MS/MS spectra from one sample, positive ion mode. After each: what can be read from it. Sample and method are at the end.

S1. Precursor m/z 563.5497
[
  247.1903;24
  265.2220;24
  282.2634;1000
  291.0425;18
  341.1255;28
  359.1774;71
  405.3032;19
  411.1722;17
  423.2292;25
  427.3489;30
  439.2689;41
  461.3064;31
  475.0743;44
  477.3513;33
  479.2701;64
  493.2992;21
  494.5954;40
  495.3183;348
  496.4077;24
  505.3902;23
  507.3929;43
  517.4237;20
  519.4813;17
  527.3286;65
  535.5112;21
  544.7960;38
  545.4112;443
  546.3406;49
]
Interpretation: Best ion formula, uncertain: C36H71N2O2+. A better scan would help confirm this. Much of the strong signal is not assigned to this ion. RT 10.2 min.

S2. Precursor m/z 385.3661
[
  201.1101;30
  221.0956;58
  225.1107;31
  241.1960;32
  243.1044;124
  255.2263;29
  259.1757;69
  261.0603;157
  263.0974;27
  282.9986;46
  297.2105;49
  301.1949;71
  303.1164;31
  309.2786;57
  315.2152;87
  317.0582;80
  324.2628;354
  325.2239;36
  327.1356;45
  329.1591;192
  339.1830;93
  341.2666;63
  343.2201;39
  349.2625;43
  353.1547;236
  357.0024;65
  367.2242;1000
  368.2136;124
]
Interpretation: Best ion formula, uncertain: C24H49O3+. This ion alone may not settle the call. Much of the strong signal is not assigned to this ion. RT 10.2 min.

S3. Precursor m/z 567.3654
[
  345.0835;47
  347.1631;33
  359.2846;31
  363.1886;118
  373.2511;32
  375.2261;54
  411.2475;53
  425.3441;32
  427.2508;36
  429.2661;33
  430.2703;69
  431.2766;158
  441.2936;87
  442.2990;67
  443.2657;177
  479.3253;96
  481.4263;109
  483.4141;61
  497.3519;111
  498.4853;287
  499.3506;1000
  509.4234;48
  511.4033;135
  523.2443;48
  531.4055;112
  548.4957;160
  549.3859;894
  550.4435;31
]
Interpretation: Best ion formula, uncertain: C35H51O6+. A better scan would help confirm this. Much of the strong signal is not assigned to this ion. RT 10.3 min.

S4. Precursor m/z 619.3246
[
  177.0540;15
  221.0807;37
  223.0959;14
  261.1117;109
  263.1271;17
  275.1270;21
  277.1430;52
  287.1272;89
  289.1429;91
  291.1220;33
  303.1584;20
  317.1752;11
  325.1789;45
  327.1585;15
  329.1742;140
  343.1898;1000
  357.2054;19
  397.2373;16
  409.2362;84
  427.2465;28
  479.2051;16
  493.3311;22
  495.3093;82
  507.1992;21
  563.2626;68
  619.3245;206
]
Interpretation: Candidate ion formulas, none certain: C37H47O8+, score 0.58. The first would be C37H46O8 as [M+H]+. Assuming C37H47O8+: fragments: 563.2626 C33H39O8+, 495.3093 C31H43O5+, 409.2362 C26H33O4+, 343.1898 C21H27O4+, 329.1742 C20H25O4+, 325.1789 C21H25O3+, 289.1429 C17H21O4+, 287.1272 C17H19O4+, 277.1430 C16H21O4+, 261.1117 C15H17O4+. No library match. RT 10.3 min.

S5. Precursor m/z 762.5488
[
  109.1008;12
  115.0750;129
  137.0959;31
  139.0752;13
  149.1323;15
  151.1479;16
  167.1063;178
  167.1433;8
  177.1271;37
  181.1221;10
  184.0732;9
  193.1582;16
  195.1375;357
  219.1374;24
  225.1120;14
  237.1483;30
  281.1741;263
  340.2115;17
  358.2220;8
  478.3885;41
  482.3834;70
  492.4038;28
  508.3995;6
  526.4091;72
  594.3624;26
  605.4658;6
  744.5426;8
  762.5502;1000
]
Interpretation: Small ions: 167.1063 C10H15O2+, 137.0959 C9H13O+, 115.0750 C6H11O2+. Formula: undetermined. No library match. RT 10.3 min.

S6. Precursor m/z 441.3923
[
  95.0851;115 "C7H11+"
  97.0643;31 "C6H9O+"
  97.1007;140 "C7H13+"
  107.0851;36 "C8H11+"
  109.1008;99 "C8H13+"
  111.0802;31 "C7H11O+"
  111.1164;80 "C8H15+"
  121.1009;83 "C9H13+"
  123.1166;63 "C9H15+"
  125.0958;66 "C8H13O+"
  125.1322;28 "C9H17+"
  135.1166;116 "C10H15+"
  137.1324;33 "C10H17+"
  139.1116;88 "C9H15O+"
  149.1323;97 "C11H17+"
  153.1271;74 "C10H17O+"
  163.1479;77 "C12H19+"
  167.1427;52 "C11H19O+"
  177.1634;61 "C13H21+"
  181.1584;43 "C12H21O+"
  191.1792;38 "C14H23+"
  195.1740;40 "C13H23O+"
  205.1951;28 "C15H25+"
  209.1896;33 "C14H25O+"
  331.3353;87 "C24H43+"
  349.3459;194 "C24H45O+ (C3H8O3 lost)"
  423.3836;145
  441.3936;1000 "C27H53O4+ (precursor)"
]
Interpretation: A weak lead: MG 24:1, C27H52O4, [M+H]+. (p = 0.67). RT 10.5 min.

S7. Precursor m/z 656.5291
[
  97.1006;81 "C7H13+"
  99.1161;19
  111.1163;54 "C8H15+"
  113.1319;12
  117.0906;97 "C6H13O2+"
  125.1319;18
  131.0700;36
  132.1015;135
  133.0856;1000
  135.1011;22
  141.1630;11
  175.0956;15
  177.1116;264
  221.1377;34
  225.2560;11
  269.2817;15
  313.3094;20
  415.2547;11
]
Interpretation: [M+NH4]+ of C34H70O10; a weak lead is CCCCCCCCCCCCCCCCOCCOCCOCCOCCOCCOCCOCCOCCOCCO or something close to it. Likely class: Organooxygen compounds. (p = 0.62). RT 10.5 min.
Possible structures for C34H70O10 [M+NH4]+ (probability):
CCCCCCCCCCCCCCCCOCCOCCOCCOCCOCCOCCOCCOCCOCCO (0.62)
none of these (0.38)

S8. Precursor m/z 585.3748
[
  95.0854;105 "C7H11+"
  109.1005;107 "C8H13+"
  135.1161;117 "C10H15+"
  209.0805;82 "C11H13O4+"
  219.1012;317 "C13H15O3+"
  221.0804;146 "C12H13O4+"
  229.0857;81 "C14H13O3+"
  241.0855;105 "C15H13O3+"
  259.0964;208 "C15H15O4+"
  273.1109;90 "C16H17O4+"
  275.1273;212 "C16H19O4+"
  275.1635;165 "C17H23O3+"
  277.1058;259 "C15H17O5+"
  277.1423;365 "C16H21O4+"
  279.1218;234 "C15H19O5+"
  281.1163;117 "C18H17O3+"
  293.1377;1000 "C16H21O5+"
  299.1268;425 "C18H19O4+"
  315.1583;396 "C19H23O4+"
  317.1376;958 "C18H21O5+"
  329.1731;97 "C20H25O4+"
  333.1682;205 "C19H25O5+"
  355.1899;145 "C22H27O4+"
  359.1846;194 "C21H27O5+"
  373.1994;206 "C22H29O5+"
  393.1897;137 "C21H29O7+"
  501.2121;127
  585.3662;98
]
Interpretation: Best ion formula, uncertain: C35H53O7+. (p = 0.78). RT 10.5 min.

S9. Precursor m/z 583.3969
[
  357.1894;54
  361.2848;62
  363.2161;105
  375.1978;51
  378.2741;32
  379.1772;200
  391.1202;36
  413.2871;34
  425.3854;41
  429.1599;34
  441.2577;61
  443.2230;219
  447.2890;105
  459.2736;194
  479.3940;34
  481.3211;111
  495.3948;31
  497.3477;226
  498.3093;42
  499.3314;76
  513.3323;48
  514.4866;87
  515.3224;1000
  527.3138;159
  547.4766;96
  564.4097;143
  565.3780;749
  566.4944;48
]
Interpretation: Best ion formula, uncertain: C36H55O6+. Much of the strong signal is not assigned to this ion. RT 10.5 min.

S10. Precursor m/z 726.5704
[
  95.0850;128 "C7H11+"
  97.1006;257 "C7H13+"
  109.1008;115 "C8H13+"
  111.1164;180 "C8H15+"
  117.0906;88 "C6H13O2+"
  121.1010;14
  123.1165;80 "C9H15+"
  125.1321;55 "C9H17+"
  131.0698;37
  133.0856;1000
  135.1167;17
  137.1321;35
  151.1478;21
  165.1634;12
  175.0961;22
  177.1117;272
  221.1373;31
  277.2878;19
  307.1528;13
  308.1583;11
]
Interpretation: Ion C38H80NO11+, likely [M+NH4]+ of C38H76O11; structure open. Likely class: Organooxygen compounds. (p = 0.90). RT 10.6 min.
Possible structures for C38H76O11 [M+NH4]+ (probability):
CCCCCCCCC=CCCCCCCCCOCCOCCOCCOCCOCCOCCOCCOCCOCCOCCO (0.47)
CCCCCCCCC=CCCCCCCCCC(O)COCCOCCOCCOCCOCCOCCOCCOCCOCCO (in silico) (0.03)
none of these (0.50)

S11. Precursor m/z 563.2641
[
  133.1008;12
  135.1165;16
  238.2525;13
  271.1317;13
  289.1420;16
  291.1576;12
  343.1901;11
  355.1909;15
  359.1840;13
  363.1716;17
  371.1845;14
  393.2401;11
  427.2454;12
  439.2460;11
  461.3048;16
  464.4456;18
  476.2188;30
  477.3005;12
  479.3154;17
  495.3089;21
  503.2434;318 "C32H31N4O2+ (C2H4O2 lost)"
  535.2693;1000 "C33H35N4O3+ (CO lost)"
  545.3611;14
  563.2637;678 "C34H35N4O4+ (precursor)"
]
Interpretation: Best ion formula, uncertain: C34H35N4O4+. Likely class: Tetrapyrroles and derivatives. (p = 0.82). RT 10.6 min.
Possible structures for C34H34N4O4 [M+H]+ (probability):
C=CC1=C(C)c2cc3[nH]c(cc4nc(cc5[nH]c(cc1n2)c(C)c5CCC(=O)O)C(CCOC=O)=C4C)c(C)c3C=C (0.20)
none of these (0.80)

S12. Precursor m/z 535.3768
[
  109.1007;22
  135.1166;38
  154.1586;60
  210.1962;113
  219.1011;27
  221.0804;84 "C12H13O4+"
  275.1274;40
  277.1429;255 "C16H21O4+"
  285.1478;82 "C18H21O3+"
  294.3148;22
  325.1789;31
  326.3413;87
  331.1894;30
  341.2104;186 "C22H29O3+"
  343.1897;1000 "C21H27O4+"
  345.2059;37
  351.1958;21
  382.3783;172
  393.2414;50 "C26H33O3+"
  397.2368;51 "C25H33O4+"
  399.2516;73 "C25H35O4+"
  411.2521;217 "C26H35O4+"
  449.3051;26
  465.3375;20
  467.3142;135 "C30H43O4+ (C5H8 lost)"
  503.2432;44
  517.3655;27
  535.3738;81 "C35H51O4+ (precursor)"
]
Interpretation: Best ion formula, uncertain: C35H51O4+. Likely class: Prenol lipids. (p = 0.76). RT 10.7 min.

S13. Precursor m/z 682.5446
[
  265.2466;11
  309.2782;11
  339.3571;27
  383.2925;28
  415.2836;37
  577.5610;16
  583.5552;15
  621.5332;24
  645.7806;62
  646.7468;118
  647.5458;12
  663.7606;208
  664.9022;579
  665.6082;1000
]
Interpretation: Likely inorganic or metal-containing ion. (p = 0.80). RT 10.7 min.

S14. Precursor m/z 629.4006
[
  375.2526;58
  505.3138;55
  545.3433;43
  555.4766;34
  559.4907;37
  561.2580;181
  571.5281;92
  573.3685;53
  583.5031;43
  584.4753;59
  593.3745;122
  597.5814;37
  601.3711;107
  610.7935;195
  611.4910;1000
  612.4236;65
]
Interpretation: Best ion formula, uncertain: C35H58NaO8+. This ion alone may not settle the call. RT 10.7 min.

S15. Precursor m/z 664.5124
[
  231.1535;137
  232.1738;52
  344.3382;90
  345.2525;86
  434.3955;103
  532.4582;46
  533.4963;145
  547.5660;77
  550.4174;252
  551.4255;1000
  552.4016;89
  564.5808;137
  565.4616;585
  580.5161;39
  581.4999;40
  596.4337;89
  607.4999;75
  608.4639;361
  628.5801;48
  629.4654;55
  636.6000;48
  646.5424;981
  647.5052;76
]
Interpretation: Best ion formula, uncertain: C39H70NO7+. A better scan would help confirm this. RT 10.7 min.

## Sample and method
Source given for the study: soil microbial community
Acquired on: LTQ Orbitrap Velos Pro
Sample metadata: material: arid grassland soil; time: 30 min after wet-up; treatment: rewetting with water to 19% gravimetric water; method: LC-MS/MS positive mode, reversed-phase lipidomics
Data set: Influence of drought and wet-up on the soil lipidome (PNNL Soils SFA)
